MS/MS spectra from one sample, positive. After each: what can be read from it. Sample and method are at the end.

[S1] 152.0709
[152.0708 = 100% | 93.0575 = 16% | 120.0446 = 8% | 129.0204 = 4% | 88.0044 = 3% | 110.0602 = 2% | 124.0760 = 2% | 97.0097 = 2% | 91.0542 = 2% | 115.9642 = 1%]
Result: C8H10NO2+; most likely C8H9NO2 as [M+H]+. No structure assigned. Confidence 0.81. Retention 1.9 min.
Assigned peaks: 152.0708 C8H10NO2+ precursor; 124.0760 C7H10NO+ (loss of CO); 120.0446 C7H6NO+ (loss of CH4O); 110.0602 C6H8NO+ (loss of C2H2O); 93.0575 C6H7N+•; 91.0542 C7H7+ (loss of CH3NO2)
Chance of each structure for C8H9NO2 [M+H]+: Methyl 3-aminobenzoate, COC(=O)c1cccc(N)c1 (0.07); Methyl 4-aminobenzoate, COC(=O)c1ccc(N)cc1 (0.04); not listed (0.89)

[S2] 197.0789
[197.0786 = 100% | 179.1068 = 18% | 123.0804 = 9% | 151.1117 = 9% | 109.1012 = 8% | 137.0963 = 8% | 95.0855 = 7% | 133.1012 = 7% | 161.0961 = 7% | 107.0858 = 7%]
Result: C8H14NaO4+; most likely C8H14O4 as [M+Na]+. No structure assigned. Retention 1.5 min.

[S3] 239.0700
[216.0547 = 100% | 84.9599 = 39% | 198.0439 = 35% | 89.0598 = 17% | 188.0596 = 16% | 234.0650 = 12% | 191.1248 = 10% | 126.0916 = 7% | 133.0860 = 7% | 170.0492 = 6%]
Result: Probably not a sample metabolite as such: calcium adduct ion, CaC9H15N2O3+. Confidence 0.63. Retention 0.7 min.

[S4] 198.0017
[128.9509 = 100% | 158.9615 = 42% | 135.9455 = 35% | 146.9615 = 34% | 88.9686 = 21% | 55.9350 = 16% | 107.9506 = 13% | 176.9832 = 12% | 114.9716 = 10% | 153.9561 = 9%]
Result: Reads as inorganic or metal-containing ion. Confidence 0.80. Retention 3.4 min.

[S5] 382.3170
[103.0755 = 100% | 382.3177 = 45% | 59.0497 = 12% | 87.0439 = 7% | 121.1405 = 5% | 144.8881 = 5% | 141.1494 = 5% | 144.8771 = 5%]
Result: Tentative composition C19H44NO6+. Confidence 0.59. Retention 7.9 min.
Assigned peaks: 382.3177 C19H44NO6+ precursor; 103.0755 C5H11O2+; 87.0439 C4H7O2+; 59.0497 C3H7O+
Chance of each structure for C19H40O6 [M+NH4]+: CCCCCCCCOCCOCCOCCOCCOCCOC (0.40); not listed (0.60)

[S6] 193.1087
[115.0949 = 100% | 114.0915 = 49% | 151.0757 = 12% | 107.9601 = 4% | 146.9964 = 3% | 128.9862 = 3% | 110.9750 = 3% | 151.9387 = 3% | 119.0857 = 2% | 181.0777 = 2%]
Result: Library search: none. No formula scored well. Retention 0.7 min.

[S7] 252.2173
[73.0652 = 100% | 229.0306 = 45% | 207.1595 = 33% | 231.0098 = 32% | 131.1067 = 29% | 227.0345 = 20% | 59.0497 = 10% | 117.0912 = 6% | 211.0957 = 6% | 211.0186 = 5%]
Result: C12H30NO4+; most likely C12H26O4 as [M+NH4]+. No structure assigned. Likely class: Organooxygen compounds. Confidence 0.71. Retention 3.0 min.
Assigned peaks: 207.1595 C10H23O4+ (loss of C2H7N); 131.1067 C7H15O2+ (loss of C5H15NO2); 117.0912 C6H13O2+ (loss of C6H17NO2); 73.0652 C4H9O+ (loss of C8H21NO3); 59.0497 C3H7O+ (loss of C9H23NO3)
Chance of each structure for C12H26O4 [M+NH4]+: 2-[2-(2-ethoxypropoxy)propoxy]-1-methoxypropane, CCOC(C)COC(C)COC(C)COC (0.46); 1-ethoxy-2-[2-(2-methoxypropoxy)propoxy]propane, CCOCC(C)OCC(C)OCC(C)OC (0.08); not listed (0.46)

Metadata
Source: Mus musculus
Instrument: Q Exactive
Study design: Mouse samples were analysed by microflow LC-MS on a Q Exactive instrument.
Preparation in this study: Microflow LC on a Q Exactive.
Sample: method: microflow LC, Q Exactive
Study: 07192021 samples QE data
Keywords: mouse
